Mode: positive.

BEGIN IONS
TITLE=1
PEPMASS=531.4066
104.9994 100 C3H5O2S+
531.4077 22 precursor
71.0846 21 C5H11+
57.0704 21 C4H9+
291.1969 15 C15H31O3S+
73.0281 14 C3H5O2+
345.2041 13
273.1864 12 C15H29O2S+
99.1153 11
123.0107 10 C3H7O3S+
85.1021 10
97.1000 9 C7H13+
456.6563 7
201.1628 7 C15H21+
177.0546 6
72.8867 5
293.2082 5
456.1653 5
98.1046 5
69.0691 4 C5H9+
77.0079 4
101.1049 4
END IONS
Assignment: [M+H]+ of C30H58O5S; probably CCCCCCCCCCCCOC(=O)CCSCCC(=O)OCCCCCCC(O)CCCCC or a near isomer. Likely class: Carboxylic acids and derivatives. (p = 0.82). Retention time: 1523 s.
Ranked candidates for C30H58O5S [M+H]+: Didodecyl 3,3'-sulphinylbispropionate, CCCCCCCCCCCCOC(=O)CC[S+]([O-])CCC(=O)OCCCCCCCCCCCC: 0.30; CCCCCCCCCCCCOC(=O)CCSCCC(=O)OCCCCCCC(O)CCCCC: 0.05; CCCCCCCCCCCCOC(=O)CCSCC(O)C(=O)OCCCCCCCCCCCC: 0.04; CC(C)CCCCCCCCCOC(=O)CC[S+]([O-])CCC(=O)OCCCCCCCCCC(C)C (in silico): 0.03; CCCCCCCCCCCCOC(=O)CCSCCC(=O)OCCCCCCCCCCCCO (in silico): 0.03; something else: 0.55

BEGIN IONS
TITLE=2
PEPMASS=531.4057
104.9996 100 C3H5O2S+
57.0698 28 C4H9+
71.0852 18 C5H11+
345.2099 17 C18H33O4S+
113.1317 15 C8H17+
85.1022 14
123.0119 13
111.1156 11 C8H15+
169.1918 8
73.0277 8 C3H5O2+
195.0346 7
90.9196 6
107.0116 6
273.1901 6
97.1028 6
69.0689 6 C5H9+
360.1145 5
291.2339 5 C16H35O2S+
163.1498 5
106.0051 5
52.0000 5
77.0046 4 C2H5OS+
END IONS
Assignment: [M+H]+ of C30H58O5S; probably CCCCCCCCCCCCOC(=O)CCSCCC(=O)OCCCCCCC(O)CCCCC or a near isomer. Likely class: Carboxylic acids and derivatives. (p = 0.82). Retention time: 1525 s.
Ranked candidates for C30H58O5S [M+H]+: Didodecyl 3,3'-sulphinylbispropionate, CCCCCCCCCCCCOC(=O)CC[S+]([O-])CCC(=O)OCCCCCCCCCCCC: 0.30; CCCCCCCCCCCCOC(=O)CCSCCC(=O)OCCCCCCC(O)CCCCC: 0.05; CCCCCCCCCCCCOC(=O)CCSCC(O)C(=O)OCCCCCCCCCCCC: 0.04; CC(C)CCCCCCCCCOC(=O)CC[S+]([O-])CCC(=O)OCCCCCCCCCC(C)C (in silico): 0.03; CCCCCCCCCCCCOC(=O)CCSCCC(=O)OCCCCCCCCCCCCO (in silico): 0.03; something else: 0.55

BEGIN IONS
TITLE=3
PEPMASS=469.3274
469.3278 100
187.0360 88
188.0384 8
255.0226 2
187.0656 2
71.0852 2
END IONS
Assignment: Ion formula probably C30H45O4+. A better scan would help confirm this. Retention time: 1527 s.

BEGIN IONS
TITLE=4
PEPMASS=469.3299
469.3278 100 precursor
187.0369 61 C9H8NaO3+
58.9768 7
283.1740 7
121.0634 6
59.0483 6 C3H7O+
67.0523 5
69.0445 5
205.0469 5 C9H10NaO4+
81.0669 5
435.3401 5
133.0847 5
96.9945 4
243.1015 4
347.2966 4
411.2513 4 C24H36NaO4+ (loss of C4H10)
89.0581 4
132.0477 4
153.1065 4
233.9913 4
302.1661 4
452.4012 4
END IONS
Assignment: Ion formula probably C28H46NaO4+. This ion alone may not settle the call. (p = 0.81). Retention time: 1525 s.

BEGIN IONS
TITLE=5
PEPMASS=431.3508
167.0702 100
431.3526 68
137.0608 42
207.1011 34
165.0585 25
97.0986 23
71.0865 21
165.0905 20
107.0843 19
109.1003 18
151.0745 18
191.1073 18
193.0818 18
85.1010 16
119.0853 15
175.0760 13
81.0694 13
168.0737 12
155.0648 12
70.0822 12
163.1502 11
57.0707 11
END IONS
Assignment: Ion formula probably C28H47O3+. Retention time: 1524 s.

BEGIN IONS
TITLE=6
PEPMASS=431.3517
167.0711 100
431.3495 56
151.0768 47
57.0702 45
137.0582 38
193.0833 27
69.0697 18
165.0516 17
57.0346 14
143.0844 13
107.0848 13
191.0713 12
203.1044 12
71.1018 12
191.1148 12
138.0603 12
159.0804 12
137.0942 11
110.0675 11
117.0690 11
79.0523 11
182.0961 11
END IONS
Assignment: Ion formula C28H47O3+; adduct and structure open. A better scan would help confirm this. Retention time: 1525 s.

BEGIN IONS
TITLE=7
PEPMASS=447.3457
167.0715 100
447.3461 75 precursor
69.0693 37 C5H9+
137.0603 32 C8H9O2+
151.0754 27 C9H11O2+
429.3382 24
57.0703 19 C4H9+
207.0998 16
165.0536 15 C9H9O3+
165.0913 14 C10H13O2+
205.0844 14 C12H13O3+
93.0700 13 C7H9+
95.0851 12 C7H11+
138.0662 11
179.0655 11
411.3304 10
97.1012 10 C7H13+
189.0938 9
139.0731 9
145.0632 9
175.0740 9 C11H11O2+
83.0857 9 C6H11+
END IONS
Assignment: Ion formula C28H47O4+; adduct and structure open. (p = 0.91). Retention time: 1524 s.

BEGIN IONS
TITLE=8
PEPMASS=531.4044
105.0006 100 C3H5O2S+
71.0848 34 C5H11+
73.0279 25 C3H5O2+
85.0997 23
345.2065 21
57.0723 20
123.0121 17
531.4088 15 precursor
119.0860 13 C9H11+
77.0038 11
170.1998 11
113.1325 9 C8H17+
82.1043 9
144.0170 8
291.1957 8 C18H27O3+
97.1017 7 C7H13+
297.2079 7
101.0602 7 C5H9O2+
346.2113 7
153.0543 6 C8H9O3+
70.0658 6
97.0260 6
END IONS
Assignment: Tentatively CCCCCCCCCCCCOC(=O)CCSCCC(=O)OCCCCCCC(O)CCCCC or a related isomer (C30H58O5S, [M+H]+). A better scan would help confirm this. (p = 0.69). Retention time: 1520 s.
Ranked candidates for C30H58O5S [M+H]+: Didodecyl 3,3'-sulphinylbispropionate, CCCCCCCCCCCCOC(=O)CC[S+]([O-])CCC(=O)OCCCCCCCCCCCC: 0.19; CCCCCCCCCCCCOC(=O)CCSCCC(=O)OCCCCCCC(O)CCCCC: 0.07; CCCCCCCCCCCCOC(=O)CCSCC(O)C(=O)OCCCCCCCCCCCC: 0.04; something else: 0.70

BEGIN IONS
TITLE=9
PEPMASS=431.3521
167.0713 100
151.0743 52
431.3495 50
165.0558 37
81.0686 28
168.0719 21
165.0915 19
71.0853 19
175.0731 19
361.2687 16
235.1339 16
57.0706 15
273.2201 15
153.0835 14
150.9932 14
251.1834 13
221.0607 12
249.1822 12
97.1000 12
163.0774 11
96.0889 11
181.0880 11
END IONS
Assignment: Ion formula probably C28H47O3+. A better scan would help confirm this. Retention time: 1524 s.

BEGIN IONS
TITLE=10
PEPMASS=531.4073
105.0000 100 C3H5O2S+
73.0287 20 C3H5O2+
57.0696 13 C4H9+
71.0850 12 C5H11+
531.4019 11 precursor
291.2005 9
58.0753 8
85.0999 8
97.1011 7 C7H13+
169.1943 7 C12H25+
89.0287 7
273.1844 6 C18H25O2+
151.0992 6
345.2168 6
320.0591 5
83.0830 5
74.0950 4
149.1294 4
223.2015 4
113.1106 4
125.1333 4
389.1326 4
END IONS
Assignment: Tentatively CCCCCCCCCCCCOC(=O)CCSCCC(=O)OCCCCCCC(O)CCCCC or a related isomer (C30H58O5S, [M+H]+). Likely class: Carboxylic acids and derivatives. (p = 0.64). Retention time: 1523 s.
Ranked candidates for C30H58O5S [M+H]+: Didodecyl 3,3'-sulphinylbispropionate, CCCCCCCCCCCCOC(=O)CC[S+]([O-])CCC(=O)OCCCCCCCCCCCC: 0.20; CCCCCCCCCCCCOC(=O)CCSCCC(=O)OCCCCCCC(O)CCCCC: 0.04; something else: 0.76

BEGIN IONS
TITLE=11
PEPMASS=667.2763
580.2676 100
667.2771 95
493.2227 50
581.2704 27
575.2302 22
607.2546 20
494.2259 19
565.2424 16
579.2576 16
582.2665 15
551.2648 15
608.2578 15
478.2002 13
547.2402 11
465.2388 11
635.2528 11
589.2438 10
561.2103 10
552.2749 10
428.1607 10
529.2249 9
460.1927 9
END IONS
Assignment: Precursor loses CH4O to 635.2528, C2H4O2 to 607.2546. Retention time: 1522 s.

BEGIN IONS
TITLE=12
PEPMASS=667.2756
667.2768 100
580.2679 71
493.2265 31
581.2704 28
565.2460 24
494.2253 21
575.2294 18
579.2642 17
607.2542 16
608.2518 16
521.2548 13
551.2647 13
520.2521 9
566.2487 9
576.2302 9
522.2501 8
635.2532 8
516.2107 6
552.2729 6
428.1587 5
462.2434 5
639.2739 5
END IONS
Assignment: Precursor loses CH4O to 635.2532, C2H4O2 to 607.2542. Retention time: 1525 s.

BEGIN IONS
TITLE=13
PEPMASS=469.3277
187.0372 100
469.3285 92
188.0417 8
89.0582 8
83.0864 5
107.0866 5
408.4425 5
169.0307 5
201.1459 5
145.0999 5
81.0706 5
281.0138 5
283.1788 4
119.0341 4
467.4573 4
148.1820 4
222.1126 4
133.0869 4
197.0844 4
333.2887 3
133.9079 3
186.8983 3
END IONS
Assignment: Ion formula probably C30H45O4+. A better scan would help confirm this. Retention time: 1525 s.

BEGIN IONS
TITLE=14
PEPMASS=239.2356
57.0698 100 C4H9+
81.0687 28
71.0850 20 C5H11+
55.0558 17
83.0846 16 C6H11+
85.1005 10 C6H13+
111.1162 10 C8H15+
95.0871 10
97.1019 9 C7H13+
105.0845 9
69.0712 8
96.0884 8
227.0355 8
93.0880 8
217.0414 8
58.0732 8
128.9616 8
89.0591 7
67.0528 7
203.1552 6
110.1038 6
105.0329 5
END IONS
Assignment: Ion formula C16H31O+; adduct and structure open. Likely class: Fatty Acyls. A better scan would help confirm this. (p = 0.98). Retention time: 1526 s.
Ranked candidates for C16H32O2 [M+H-H2O]+: Palmitic acid, CCCCCCCCCCCCCCCC(=O)O: 0.12; CCCCCCCCCCCC(=O)CCC(C)O (in silico): 0.06; 1-hydroxyhexadecan-4-one, CCCCCCCCCCCCC(=O)CCCO: 0.06; 1-hydroxyhexadecan-5-one, CCCCCCCCCCCC(=O)CCCCO: 0.05; CCCCCCCCCCCCC(=O)CC(C)O (in silico): 0.03; something else: 0.68

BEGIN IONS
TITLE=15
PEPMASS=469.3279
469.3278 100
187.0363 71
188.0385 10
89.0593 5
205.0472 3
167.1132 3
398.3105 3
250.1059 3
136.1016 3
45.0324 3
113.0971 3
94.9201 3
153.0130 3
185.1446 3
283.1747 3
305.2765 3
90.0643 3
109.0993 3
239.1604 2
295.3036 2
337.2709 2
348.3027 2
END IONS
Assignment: Ion formula probably C30H45O4+. A better scan would help confirm this. Retention time: 1526 s.

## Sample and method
Organism: Nepenthes x ventrata
Instrument: Bruker Daltonics maXis series
Preparation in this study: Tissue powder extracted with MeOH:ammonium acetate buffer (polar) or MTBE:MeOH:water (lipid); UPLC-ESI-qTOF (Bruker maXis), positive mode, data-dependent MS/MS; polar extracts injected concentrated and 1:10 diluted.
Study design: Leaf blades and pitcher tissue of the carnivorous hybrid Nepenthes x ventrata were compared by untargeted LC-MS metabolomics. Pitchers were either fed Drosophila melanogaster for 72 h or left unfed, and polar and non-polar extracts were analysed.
Sample metadata: time: 72 h; method: concentrated injection, positive mode; extract: polar (methanol buffer); treatment: untreated (no prey); material: leaf blade
Project: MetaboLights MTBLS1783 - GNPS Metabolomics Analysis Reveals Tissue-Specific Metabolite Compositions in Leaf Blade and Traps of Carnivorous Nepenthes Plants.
